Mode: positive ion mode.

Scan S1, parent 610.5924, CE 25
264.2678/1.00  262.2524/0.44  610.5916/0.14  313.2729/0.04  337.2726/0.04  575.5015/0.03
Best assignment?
Tentative composition C42H76NO+. Elutes at 742 s.

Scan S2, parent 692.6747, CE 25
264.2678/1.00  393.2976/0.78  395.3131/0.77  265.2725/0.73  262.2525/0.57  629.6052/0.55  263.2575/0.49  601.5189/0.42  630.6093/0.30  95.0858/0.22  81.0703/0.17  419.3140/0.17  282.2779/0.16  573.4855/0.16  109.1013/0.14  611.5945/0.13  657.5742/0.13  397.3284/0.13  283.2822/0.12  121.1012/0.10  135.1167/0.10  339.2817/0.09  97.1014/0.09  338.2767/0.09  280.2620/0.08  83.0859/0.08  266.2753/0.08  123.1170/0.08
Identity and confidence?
Fragments with one fitting formula: 135.1167 C10H15+, 123.1170 C9H15+, 121.1012 C9H13+, 109.1013 C8H13+, 97.1014 C7H13+, 95.0858 C7H11+, 83.0859 C6H11+, 81.0703 C6H9+. The spectrum may be mixed. Elutes at 739 s.

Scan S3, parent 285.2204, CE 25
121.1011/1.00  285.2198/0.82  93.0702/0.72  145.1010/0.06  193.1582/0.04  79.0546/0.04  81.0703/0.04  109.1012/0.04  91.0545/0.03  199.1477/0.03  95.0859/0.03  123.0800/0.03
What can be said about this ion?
Fragments with one fitting formula: 145.1010 C11H13+, 121.1011 C9H13+, 93.0702 C7H9+. Elutes at 733 s.

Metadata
Acquired on: Thermo Q Exactive Plus Orbitrap
Run type: pooled QC
Method: positive mode, reversed phase C18
This injection: chromatography: Reversed phase; ACQUITY UPLC CSH C18 (100 x 2.1mm,1.7um); material: Liver
Title: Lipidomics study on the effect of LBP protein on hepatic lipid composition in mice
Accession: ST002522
